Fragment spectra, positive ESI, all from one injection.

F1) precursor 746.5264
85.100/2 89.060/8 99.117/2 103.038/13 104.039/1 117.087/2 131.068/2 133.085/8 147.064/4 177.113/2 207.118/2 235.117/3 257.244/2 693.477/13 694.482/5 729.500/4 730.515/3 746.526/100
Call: [M+NH4]+ of C36H72O14; a weak lead is CCCCCCCCCCCCOCCOCCOCCOCCOCCOCCOCCOCCOCCOCCOCCOCC(=O)O or something close to it. Class: Carboxylic acids and derivatives. Observed at 6.6 min.
Possible structures for C36H72O14 [M+NH4]+ (probability): 0.65 CCCCCCCCCCCCOCCOCCOCCOCCOCCOCCOCCOCCOCCOCCOCCOCC(=O)O | 0.35 not listed
Peak formulas, by exact mass: 746.526 C36H76NO14+ precursor | 729.500 C36H73O14+ loss of NH3 | 693.477 C36H69O12+ loss of 2 H2O + NH3 | 235.117 C10H19O6+ | 147.064 C6H11O4+ | 103.038 C4H7O3+ | 99.117 C7H15+ | 89.060 C4H9O2+ | 85.100 C6H13+

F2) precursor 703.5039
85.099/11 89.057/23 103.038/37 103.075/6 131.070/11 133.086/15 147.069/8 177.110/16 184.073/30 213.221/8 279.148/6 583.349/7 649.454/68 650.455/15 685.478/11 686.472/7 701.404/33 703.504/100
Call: Fragments with one fitting formula: 103.038 C4H7O3+. No formula scored well. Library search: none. Observed at 6.6 min.

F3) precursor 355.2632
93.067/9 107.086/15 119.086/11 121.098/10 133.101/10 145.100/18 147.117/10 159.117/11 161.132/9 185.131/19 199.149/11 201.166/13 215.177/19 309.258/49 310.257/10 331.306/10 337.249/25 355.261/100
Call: Ion formula C24H35O2+; adduct and structure open. Observed at 6.6 min.

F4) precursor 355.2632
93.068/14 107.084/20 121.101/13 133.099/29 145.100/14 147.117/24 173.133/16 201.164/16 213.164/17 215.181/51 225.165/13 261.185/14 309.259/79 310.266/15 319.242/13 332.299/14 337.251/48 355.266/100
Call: Losses from the precursor: H2O to 337.251, 2 H2O to 319.242. Fragments with one fitting formula: 173.133 C13H17+, 147.117 C11H15+, 145.100 C11H13+, 121.101 C9H13+, 107.084 C8H11+. No formula scored well. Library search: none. Observed at 6.7 min.

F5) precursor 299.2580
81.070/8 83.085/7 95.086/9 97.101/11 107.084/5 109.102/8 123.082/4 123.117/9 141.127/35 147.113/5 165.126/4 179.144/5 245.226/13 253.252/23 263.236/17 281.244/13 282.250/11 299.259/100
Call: Likely formula C18H34O3 ([M+H]+, ion C18H35O3+). Observed at 6.7 min.
Possible structures for C18H34O3 [M+H]+ (probability): 0.26 10-Oxooctadecanoic acid, CCCCCCCCC(=O)CCCCCCCCC(=O)O | 0.05 FA 18:1+1O, CCCCCCCCC1OC1CCCCCCCC(=O)O | 0.69 not listed
Peak formulas, by exact mass: 299.259 C18H35O3+ precursor | 263.236 C18H31O+ loss of 2 H2O | 253.252 C17H33O+ loss of CH2O2 | 245.226 C18H29+ loss of 3 H2O | 141.127 C9H17O+ | 123.117 C9H15+ | 97.101 C7H13+ | 95.086 C7H11+ | 83.085 C6H11+ | 81.070 C6H9+

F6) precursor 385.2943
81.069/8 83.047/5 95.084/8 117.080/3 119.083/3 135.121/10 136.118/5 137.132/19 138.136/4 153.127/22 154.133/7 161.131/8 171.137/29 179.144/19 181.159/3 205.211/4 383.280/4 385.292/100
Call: Ion formula probably C22H41O5+. This scan alone may not settle the call. Observed at 6.7 min.

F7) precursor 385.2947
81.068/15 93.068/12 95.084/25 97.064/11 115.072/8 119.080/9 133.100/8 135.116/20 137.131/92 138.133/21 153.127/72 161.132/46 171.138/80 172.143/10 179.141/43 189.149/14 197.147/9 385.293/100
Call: Ion formula probably C22H41O5+. Observed at 6.7 min.
Peak formulas, by exact mass: 385.293 C22H41O5+ precursor | 189.149 C10H21O3+ | 171.138 C10H19O2+ | 161.132 C12H17+ | 153.127 C10H17O+ | 137.131 C10H17+ | 135.116 C10H15+ | 97.064 C6H9O+ | 95.084 C7H11+

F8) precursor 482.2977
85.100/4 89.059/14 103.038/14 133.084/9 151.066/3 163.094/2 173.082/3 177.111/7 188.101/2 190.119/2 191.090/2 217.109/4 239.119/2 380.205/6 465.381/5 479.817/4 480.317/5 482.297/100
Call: Fragments with one fitting formula: 89.059 C4H9O2+, 85.100 C6H13+. No formula scored well. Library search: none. Observed at 6.8 min.

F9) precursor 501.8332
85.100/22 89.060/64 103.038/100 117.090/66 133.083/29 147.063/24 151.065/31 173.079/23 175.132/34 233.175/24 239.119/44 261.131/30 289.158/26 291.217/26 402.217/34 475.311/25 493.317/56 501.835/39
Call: Fragments with one fitting formula: 103.038 C4H7O3+, 89.060 C4H9O2+, 85.100 C6H13+. No formula scored well. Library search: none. Observed at 6.8 min.

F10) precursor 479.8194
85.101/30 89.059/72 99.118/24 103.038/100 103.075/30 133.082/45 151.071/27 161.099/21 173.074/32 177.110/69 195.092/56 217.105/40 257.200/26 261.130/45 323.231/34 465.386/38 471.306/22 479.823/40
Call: Fragments with one fitting formula: 103.038 C4H7O3+, 99.118 C7H15+, 89.059 C4H9O2+, 85.101 C6H13+. No formula scored well. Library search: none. Observed at 6.8 min.

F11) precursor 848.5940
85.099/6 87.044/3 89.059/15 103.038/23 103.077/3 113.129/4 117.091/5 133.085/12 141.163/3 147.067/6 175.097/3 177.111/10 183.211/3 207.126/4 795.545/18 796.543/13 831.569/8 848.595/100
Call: Losses from the precursor: NH3 to 831.569. Fragments with one fitting formula: 141.163 C10H21+, 117.091 C6H13O2+, 103.038 C4H7O3+, 89.059 C4H9O2+, 87.044 C4H7O2+. No formula scored well. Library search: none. Observed at 6.9 min.

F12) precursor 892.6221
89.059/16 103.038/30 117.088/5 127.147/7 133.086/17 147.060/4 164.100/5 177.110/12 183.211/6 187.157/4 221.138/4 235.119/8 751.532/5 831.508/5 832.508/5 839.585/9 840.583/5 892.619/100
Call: Fragments with one fitting formula: 127.147 C9H19+, 103.038 C4H7O3+, 89.059 C4H9O2+. No formula scored well. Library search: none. Observed at 6.9 min.

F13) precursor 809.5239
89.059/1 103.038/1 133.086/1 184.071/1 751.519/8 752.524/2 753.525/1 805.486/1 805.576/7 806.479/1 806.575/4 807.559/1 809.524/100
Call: [M+Na]+ of C39H78O15; a weak lead is CCCCCCCCCCCCCOCCOCCOCCOCCOCCOCCOCCOCCOCCOCCOCCOCCOCC(=O)O or something close to it. Observed at 6.9 min.

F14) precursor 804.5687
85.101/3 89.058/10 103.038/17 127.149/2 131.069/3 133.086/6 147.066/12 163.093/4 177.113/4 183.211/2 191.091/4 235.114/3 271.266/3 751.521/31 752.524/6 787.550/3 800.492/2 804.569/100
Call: [M+NH4]+ of C39H78O15; probably CCCCCCCCCCCCCOCCOCCOCCOCCOCCOCCOCCOCCOCCOCCOCCOCCOCC(=O)O or a near isomer. Observed at 6.9 min.
Possible structures for C39H78O15 [M+NH4]+ (probability): 0.70 CCCCCCCCCCCCCOCCOCCOCCOCCOCCOCCOCCOCCOCCOCCOCCOCCOCC(=O)O | 0.30 not listed
Peak formulas, by exact mass: 804.569 C39H82NO15+ precursor | 751.521 C39H75O13+ loss of 2 H2O + NH3 | 191.091 C8H15O5+ | 147.066 C6H11O4+ | 131.069 C6H11O3+ | 127.149 C9H19+ | 103.038 C4H7O3+ | 85.101 C6H13+

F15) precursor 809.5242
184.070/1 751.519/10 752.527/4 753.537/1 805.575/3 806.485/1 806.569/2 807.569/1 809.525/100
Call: [M+Na]+ of C39H78O15; a weak lead is CCCCCCCCCCCCCOCCOCCOCCOCCOCCOCCOCCOCCOCCOCCOCCOCCOCC(=O)O or something close to it. This scan alone may not settle the call. Observed at 6.9 min.
Possible structures for C39H78O15 [M+Na]+ (probability): 0.62 CCCCCCCCCCCCCOCCOCCOCCOCCOCCOCCOCCOCCOCCOCCOCCOCCOCC(=O)O | 0.38 not listed

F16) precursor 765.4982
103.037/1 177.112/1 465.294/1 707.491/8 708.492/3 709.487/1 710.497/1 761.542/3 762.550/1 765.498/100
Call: Ion formula C37H74NaO14+; adduct and structure open. Another ion of the same compound would help confirm this. Observed at 6.9 min.

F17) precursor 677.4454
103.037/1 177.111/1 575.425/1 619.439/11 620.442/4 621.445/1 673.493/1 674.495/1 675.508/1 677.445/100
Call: [M+Na]+ of C33H66O12; a weak lead is CCCCCCCCCCCCCOCCOCCOCCOCCOCCOCCOCCOCCOCCOCC(=O)O or something close to it. Another ion of the same compound would help confirm this. Observed at 6.9 min.

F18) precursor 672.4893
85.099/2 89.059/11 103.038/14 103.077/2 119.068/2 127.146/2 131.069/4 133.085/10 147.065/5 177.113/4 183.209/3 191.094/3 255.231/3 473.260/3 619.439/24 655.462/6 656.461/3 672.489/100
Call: [M+NH4]+ of C33H66O12; a weak lead is CCCCCCCCCCCCCOCCOCCOCCOCCOCCOCCOCCOCCOCCOCC(=O)O or something close to it. Observed at 6.9 min.
Possible structures for C33H66O12 [M+NH4]+ (probability): 0.63 CCCCCCCCCCCCCOCCOCCOCCOCCOCCOCCOCCOCCOCCOCC(=O)O | 0.37 not listed
Peak formulas, by exact mass: 672.489 C33H70NO12+ precursor | 655.462 C33H67O12+ loss of NH3 | 619.439 C33H63O10+ loss of 2 H2O + NH3 | 473.260 C20H41O12+ | 255.231 C16H31O2+ | 191.094 C11H13NO2+• | 183.209 C13H27+ | 147.065 C6H11O4+ | 131.069 C6H11O3+ | 103.038 C4H7O3+ | 89.059 C4H9O2+

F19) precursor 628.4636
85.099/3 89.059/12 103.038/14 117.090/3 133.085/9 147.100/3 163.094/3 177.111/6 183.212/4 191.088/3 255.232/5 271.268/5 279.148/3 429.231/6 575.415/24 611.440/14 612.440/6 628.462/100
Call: [M+NH4]+ of C31H62O11; a weak lead is CCCCCCCCCCCCCOCCOCCOCCOCCOCCOCCOCCOCCOCC(=O)O or something close to it. Observed at 6.9 min.
Possible structures for C31H62O11 [M+NH4]+ (probability): 0.62 CCCCCCCCCCCCCOCCOCCOCCOCCOCCOCCOCCOCCOCC(=O)O | 0.38 not listed
Peak formulas, by exact mass: 628.462 C31H66NO11+ precursor | 575.415 C31H59O9+ loss of 2 H2O + NH3 | 429.231 C18H37O11+ | 255.232 C16H31O2+ | 147.100 C7H15O3+ | 103.038 C4H7O3+ | 89.059 C4H9O2+

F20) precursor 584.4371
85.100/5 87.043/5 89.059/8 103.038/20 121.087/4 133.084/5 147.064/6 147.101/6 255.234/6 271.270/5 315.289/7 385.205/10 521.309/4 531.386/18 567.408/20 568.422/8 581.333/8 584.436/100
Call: Likely formula C29H58O10 ([M+NH4]+, ion C29H62NO10+). Class: Carboxylic acids and derivatives. Observed at 7.0 min.
Possible structures for C29H58O10 [M+NH4]+ (probability): 0.46 CCCCCCCCCCCCCOCCOCCOCCOCCOCCOCCOCCOCC(=O)O | 0.54 not listed
Peak formulas, by exact mass: 584.436 C29H62NO10+ precursor | 567.408 C29H59O10+ loss of NH3 | 531.386 C29H55O8+ loss of 2 H2O + NH3 | 385.205 C16H33O10+ | 315.289 C19H39O3+ | 147.101 C7H15O3+ | 103.038 C4H7O3+ | 89.059 C4H9O2+ | 87.043 C4H7O2+ | 85.100 C6H13+

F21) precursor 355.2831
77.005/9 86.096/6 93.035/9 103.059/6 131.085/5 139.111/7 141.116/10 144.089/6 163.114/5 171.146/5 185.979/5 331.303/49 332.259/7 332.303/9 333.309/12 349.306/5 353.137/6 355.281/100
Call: Fragments with one fitting formula: 131.085 C10H11+, 86.096 C5H12N+. No formula scored well. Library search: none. Observed at 7.0 min.

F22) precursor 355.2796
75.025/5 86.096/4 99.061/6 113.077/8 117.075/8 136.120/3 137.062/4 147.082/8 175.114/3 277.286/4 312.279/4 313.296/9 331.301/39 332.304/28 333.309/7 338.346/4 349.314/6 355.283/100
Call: Ion formula probably C19H40NaO4+. Another ion of the same compound would help confirm this. Observed at 7.1 min.

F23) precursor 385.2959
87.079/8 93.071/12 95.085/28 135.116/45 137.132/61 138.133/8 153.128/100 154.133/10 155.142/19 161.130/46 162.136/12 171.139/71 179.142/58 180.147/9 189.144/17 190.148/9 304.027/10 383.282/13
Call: Ion formula probably C22H41O5+. This scan alone may not settle the call. Observed at 7.1 min.
Peak formulas, by exact mass: 179.142 C12H19O+ | 171.139 C10H19O2+ | 155.142 C10H19O+ | 137.132 C10H17+ | 135.116 C10H15+ | 95.085 C7H11+

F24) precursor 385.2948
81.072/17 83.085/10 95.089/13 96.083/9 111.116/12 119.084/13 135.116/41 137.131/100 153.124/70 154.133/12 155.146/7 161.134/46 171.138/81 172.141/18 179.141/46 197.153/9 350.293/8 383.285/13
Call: Ion formula probably C22H41O5+. This scan alone may not settle the call. Observed at 7.1 min.
Peak formulas, by exact mass: 197.153 C12H21O2+ | 171.138 C10H19O2+ | 137.131 C10H17+ | 135.116 C10H15+ | 119.084 C9H11+ | 111.116 C8H15+ | 83.085 C6H11+

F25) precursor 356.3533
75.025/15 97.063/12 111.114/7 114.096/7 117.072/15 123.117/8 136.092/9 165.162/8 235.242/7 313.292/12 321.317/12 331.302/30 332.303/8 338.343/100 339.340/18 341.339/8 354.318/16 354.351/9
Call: Ion formula probably C22H46NO2+. Observed at 7.1 min.

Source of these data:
Organism: Homo sapiens
Instrument: maXis impact HD
Study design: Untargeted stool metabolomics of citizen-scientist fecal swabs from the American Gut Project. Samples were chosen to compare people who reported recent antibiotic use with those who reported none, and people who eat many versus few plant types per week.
Material: stool (fecal swab)
Extract: 90% ethanol-water
Method: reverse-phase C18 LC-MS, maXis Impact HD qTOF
Dataset: American Gut Phase 1 - Metabolomics
